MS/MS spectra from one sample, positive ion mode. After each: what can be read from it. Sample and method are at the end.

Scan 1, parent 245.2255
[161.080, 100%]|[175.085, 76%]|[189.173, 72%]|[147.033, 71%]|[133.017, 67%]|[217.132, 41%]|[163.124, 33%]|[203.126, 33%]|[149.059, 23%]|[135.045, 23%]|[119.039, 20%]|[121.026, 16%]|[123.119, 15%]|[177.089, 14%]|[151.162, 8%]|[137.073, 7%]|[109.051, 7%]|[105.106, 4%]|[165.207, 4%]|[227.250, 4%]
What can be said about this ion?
The ion is C18H29+. A better scan would help confirm this. Some main peaks are unassigned, so the spectrum may be mixed. Retention 750 s.

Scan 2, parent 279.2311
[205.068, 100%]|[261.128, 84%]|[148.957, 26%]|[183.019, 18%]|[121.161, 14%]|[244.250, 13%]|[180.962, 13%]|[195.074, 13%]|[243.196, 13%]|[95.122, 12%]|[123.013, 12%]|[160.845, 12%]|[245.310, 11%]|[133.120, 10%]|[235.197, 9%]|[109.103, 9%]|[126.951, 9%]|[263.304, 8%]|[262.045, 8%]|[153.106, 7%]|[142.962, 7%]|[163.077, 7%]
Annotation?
Best ion formula, uncertain: C18H31O2+. A better scan would help confirm this. Some main peaks are unassigned, so the spectrum may be mixed. Retention 751 s.

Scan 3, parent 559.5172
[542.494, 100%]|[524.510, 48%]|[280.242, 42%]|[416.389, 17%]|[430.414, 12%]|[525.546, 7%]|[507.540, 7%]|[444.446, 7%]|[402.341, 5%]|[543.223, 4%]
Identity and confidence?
Best ion formula, uncertain: C36H67N2O2+. A better scan would help confirm this. Estimated probability 0.80. Retention 757 s.
Annotated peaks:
- 542.494 C36H64NO2+
- 416.389 C28H50NO+

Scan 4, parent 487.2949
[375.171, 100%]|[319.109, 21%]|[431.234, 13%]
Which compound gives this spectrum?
Tentatively CC(C)(C)c1cc2c(c(C(C)(C)C)c1)OP(=O)(O)Oc1c(cc(C(C)(C)C)cc1C(C)(C)C)C2 (C29H43O4P, [M+H]+). Estimated probability 0.54. Retention 794 s.
Annotated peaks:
- 431.234 C25H36O4P+
- 375.171 C21H28O4P+
- 319.109 C17H20O4P+
Candidates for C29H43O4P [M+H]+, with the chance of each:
- CC(C)(C)c1cc2c(c(C(C)(C)C)c1)OP(=O)(O)Oc1c(cc(C(C)(C)C)cc1C(C)(C)C)C2: 54%
- CC(C)(C)c1ccc2c(C(C)(C)C)c1Cc1c(C(C)(C)C)ccc(c1C(C)(C)C)OP(=O)(O)O2: 4%
- COP1(=O)Oc2c(cc(C(C)(C)C)cc2C(C)(C)C)-c2cc(C(C)(C)C)cc(C(C)(C)C)c2O1: 4%
- CC(C)(C)c1cc2c(c(C(C)(C)C)c1)Cc1c(cc(C(C)(C)C)cc1C(C)(C)C)OP(=O)(O)O2: 4%
- none of these: 34%

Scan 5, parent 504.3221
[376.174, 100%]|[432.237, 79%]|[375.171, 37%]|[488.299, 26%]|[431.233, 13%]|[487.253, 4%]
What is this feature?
Best ion formula, uncertain: C29H47NO4P+. A better scan would help confirm this. Some main peaks are unassigned, so the spectrum may be mixed. Retention 798 s.

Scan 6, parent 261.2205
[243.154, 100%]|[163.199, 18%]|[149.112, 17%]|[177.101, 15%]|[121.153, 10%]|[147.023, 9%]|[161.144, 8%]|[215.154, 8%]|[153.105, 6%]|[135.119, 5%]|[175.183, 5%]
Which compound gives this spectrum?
The ion is C18H29O+. A better scan would help confirm this. Some main peaks are unassigned, so the spectrum may be mixed. Retention 770 s.

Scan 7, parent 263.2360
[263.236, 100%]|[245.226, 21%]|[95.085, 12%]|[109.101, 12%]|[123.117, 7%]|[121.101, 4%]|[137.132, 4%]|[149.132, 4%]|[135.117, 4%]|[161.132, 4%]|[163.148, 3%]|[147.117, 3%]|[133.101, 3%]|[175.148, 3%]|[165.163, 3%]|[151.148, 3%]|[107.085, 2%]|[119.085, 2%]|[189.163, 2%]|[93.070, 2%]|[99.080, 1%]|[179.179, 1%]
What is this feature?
Likely the lipid FA 18:2 (C18H32O2, [M+H-H2O]+). Estimated probability 0.72. Retention 784 s.
Annotated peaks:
- 263.236 precursor
- 245.226 C18H29+
- 189.163 C14H21+
- 179.179 C13H23+
- 175.148 C13H19+
- 165.163 C12H21+
- 163.148 C12H19+
- 161.132 C12H17+
- 151.148 C11H19+
- 149.132 C11H17+
- 147.117 C11H15+
- 137.132 C10H17+
- 135.117 C10H15+
- 133.101 C10H13+
- 123.117 C9H15+
- 121.101 C9H13+
- 119.085 C9H11+
- 109.101 C8H13+
- 107.085 C8H11+
- 99.080 C6H11O+
- 95.085 C7H11+
- 93.070 C7H9+

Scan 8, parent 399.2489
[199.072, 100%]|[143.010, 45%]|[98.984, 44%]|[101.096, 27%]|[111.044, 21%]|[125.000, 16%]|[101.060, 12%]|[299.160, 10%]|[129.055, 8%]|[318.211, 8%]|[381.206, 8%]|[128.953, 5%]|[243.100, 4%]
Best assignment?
Tentatively Tri(butoxyethyl)phosphate, CCCCOCCOP(=O)(OCCOCCCC)OCCOCCCC (C18H39O7P, [M+H]+). Estimated probability 0.53. Retention 773 s.
Annotated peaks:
- 299.160 C12H28O6P+
- 243.100 C8H20O6P+
- 199.072 C6H16O5P+
- 143.010 C2H8O5P+
- 129.055 C6H9O3+
- 125.000 C2H6O4P+
- 111.044 C6H7O2+
- 101.096 C6H13O+
- 101.060 C5H9O2+
- 98.984 H4O4P+
Candidates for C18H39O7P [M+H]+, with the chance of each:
- Tri(butoxyethyl)phosphate, CCCCOCCOP(=O)(OCCOCCCC)OCCOCCCC: 53%
- none of these: 47%

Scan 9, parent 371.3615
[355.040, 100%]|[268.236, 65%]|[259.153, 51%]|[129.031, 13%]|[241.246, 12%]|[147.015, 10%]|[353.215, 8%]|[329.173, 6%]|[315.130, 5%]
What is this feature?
Best ion formula, uncertain: C22H47N2O2+. A better scan would help confirm this. Some main peaks are unassigned, so the spectrum may be mixed. Retention 755 s.

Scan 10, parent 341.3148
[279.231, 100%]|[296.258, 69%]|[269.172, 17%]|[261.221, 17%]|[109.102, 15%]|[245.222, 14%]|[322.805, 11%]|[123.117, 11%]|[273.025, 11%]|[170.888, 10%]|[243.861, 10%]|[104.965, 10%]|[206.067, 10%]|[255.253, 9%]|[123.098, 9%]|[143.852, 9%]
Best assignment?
Best ion formula, uncertain: C20H41N2O2+. A better scan would help confirm this. Retention 785 s.

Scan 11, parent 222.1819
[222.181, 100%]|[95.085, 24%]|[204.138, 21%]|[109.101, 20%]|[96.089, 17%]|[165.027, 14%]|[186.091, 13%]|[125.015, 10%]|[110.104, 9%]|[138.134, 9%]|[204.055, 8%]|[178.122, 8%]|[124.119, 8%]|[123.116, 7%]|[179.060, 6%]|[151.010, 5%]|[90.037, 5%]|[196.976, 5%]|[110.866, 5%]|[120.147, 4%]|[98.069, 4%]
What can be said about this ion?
No formula scored well. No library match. Retention 781 s.

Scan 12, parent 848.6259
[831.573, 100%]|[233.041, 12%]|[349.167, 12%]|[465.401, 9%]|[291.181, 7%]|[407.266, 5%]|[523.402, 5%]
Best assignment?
The ion is C42H90NO15+. A better scan would help confirm this. Some main peaks are unassigned, so the spectrum may be mixed. Retention 745 s.

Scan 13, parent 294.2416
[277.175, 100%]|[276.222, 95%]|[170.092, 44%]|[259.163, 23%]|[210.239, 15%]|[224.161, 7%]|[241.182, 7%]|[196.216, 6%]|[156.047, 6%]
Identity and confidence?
The ion is C18H32NO2+. A better scan would help confirm this. Some main peaks are unassigned, so the spectrum may be mixed. Retention 750 s.

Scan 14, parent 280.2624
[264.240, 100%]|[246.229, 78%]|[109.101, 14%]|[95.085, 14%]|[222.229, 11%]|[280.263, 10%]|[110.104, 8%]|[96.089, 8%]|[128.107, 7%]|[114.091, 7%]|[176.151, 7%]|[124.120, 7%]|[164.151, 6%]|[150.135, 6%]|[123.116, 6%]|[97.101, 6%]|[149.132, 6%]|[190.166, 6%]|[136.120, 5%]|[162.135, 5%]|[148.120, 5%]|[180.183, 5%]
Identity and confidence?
The ion is C18H34NO+. A better scan would help confirm this. Some main peaks are unassigned, so the spectrum may be mixed. Retention 763 s.

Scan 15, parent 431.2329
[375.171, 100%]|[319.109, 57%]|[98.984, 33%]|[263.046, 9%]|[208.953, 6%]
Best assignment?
Neutral losses: C4H8 to 375.171. Tentative formulas, best first: C25H36O4P+, score 0.28. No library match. Retention 804 s.

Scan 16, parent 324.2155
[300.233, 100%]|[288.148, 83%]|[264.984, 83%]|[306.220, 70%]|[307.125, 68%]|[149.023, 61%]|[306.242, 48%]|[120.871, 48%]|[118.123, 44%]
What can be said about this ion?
Best ion formula, uncertain: C18H30NO4+. A better scan would help confirm this. Retention 782 s.

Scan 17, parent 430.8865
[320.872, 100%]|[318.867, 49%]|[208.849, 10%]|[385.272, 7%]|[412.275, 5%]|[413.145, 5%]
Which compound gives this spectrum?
Reads as inorganic or metal-containing ion. A better scan would help confirm this. Estimated probability 0.78. Retention 747 s.

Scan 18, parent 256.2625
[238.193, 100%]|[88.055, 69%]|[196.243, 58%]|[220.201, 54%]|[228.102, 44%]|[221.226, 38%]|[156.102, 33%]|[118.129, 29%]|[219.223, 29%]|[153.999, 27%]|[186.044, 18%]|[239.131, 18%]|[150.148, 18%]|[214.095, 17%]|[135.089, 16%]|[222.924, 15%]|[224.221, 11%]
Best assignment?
Best ion formula, uncertain: C16H34NO+. Retention 736 s.

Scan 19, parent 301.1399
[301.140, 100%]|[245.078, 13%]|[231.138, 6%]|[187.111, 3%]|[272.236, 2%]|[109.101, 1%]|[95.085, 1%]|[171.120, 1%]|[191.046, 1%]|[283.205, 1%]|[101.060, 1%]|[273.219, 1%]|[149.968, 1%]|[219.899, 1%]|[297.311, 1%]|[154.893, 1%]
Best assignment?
[M+Na]+ of C16H22O4; a weak lead is Dibutyl phthalate, CCCCOC(=O)c1ccccc1C(=O)OCCCC or something close to it. Estimated probability 0.59. Retention 795 s.
Annotated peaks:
- 301.140 precursor
- 245.078 C12H14NaO4+
- 231.138 C15H19O2+
- 187.111 C13H15O+
- 109.101 C8H13+
- 101.060 C5H9O2+
- 95.085 C7H11+
Candidates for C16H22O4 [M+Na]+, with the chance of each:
- Dibutyl phthalate, CCCCOC(=O)c1ccccc1C(=O)OCCCC: 59%
- Diisobutyl phthalate, CC(C)COC(=O)c1ccccc1C(=O)OCC(C)C: 28%
- none of these: 13%

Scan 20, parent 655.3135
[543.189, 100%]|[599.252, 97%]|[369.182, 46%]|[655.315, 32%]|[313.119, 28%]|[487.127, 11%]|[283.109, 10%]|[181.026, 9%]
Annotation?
Neutral losses: C4H8 to 599.252. Tentative formulas, best first: C40H44N2NaO5+, score 0.18. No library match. Retention 800 s.

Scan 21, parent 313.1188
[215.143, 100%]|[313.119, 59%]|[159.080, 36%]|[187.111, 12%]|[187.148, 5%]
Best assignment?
Neutral losses: H3PO4 to 215.143. Tentative formulas, best first: C15H22O5P+, score 0.64; C16H22ClO4+, score 0.10. If right, neutral C15H21O5P, [M+H]+. If C15H22O5P+: main product ions: 215.143 C15H19O+, 187.148 C14H19+, 187.111 C13H15O+, 159.080 C11H11O+. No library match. Retention 788 s.

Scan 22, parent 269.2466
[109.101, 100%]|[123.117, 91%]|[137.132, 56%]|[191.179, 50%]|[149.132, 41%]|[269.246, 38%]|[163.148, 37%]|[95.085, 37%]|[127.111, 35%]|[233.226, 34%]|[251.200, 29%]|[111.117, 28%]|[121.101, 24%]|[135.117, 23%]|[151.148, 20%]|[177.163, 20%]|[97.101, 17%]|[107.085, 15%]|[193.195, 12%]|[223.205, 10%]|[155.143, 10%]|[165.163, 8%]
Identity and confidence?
C17H33O2+; most likely C17H32O2 as [M+H]+. No structure assigned. Estimated probability 0.85. Retention 771 s.
Annotated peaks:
- 269.246 precursor
- 233.226 C17H29+
- 223.205 C15H27O+
- 193.195 C14H25+
- 191.179 C14H23+
- 165.163 C12H21+
- 155.143 C10H19O+
- 151.148 C11H19+
- 137.132 C10H17+
- 135.117 C10H15+
- 127.111 C8H15O+
- 123.117 C9H15+
- 121.101 C9H13+
- 111.117 C8H15+
- 109.101 C8H13+
- 107.085 C8H11+
- 97.101 C7H13+
- 95.085 C7H11+

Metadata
Organism: Mus musculus
Instrument: LTQ Orbitrap Velos
Time: 1 days
Method: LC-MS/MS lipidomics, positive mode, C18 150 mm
Treatment: mock (PBS)
Extract: MPLEx chloroform/methanol, lipid phase
Strain: C57BL/6J
Material: brain cortex
Dataset: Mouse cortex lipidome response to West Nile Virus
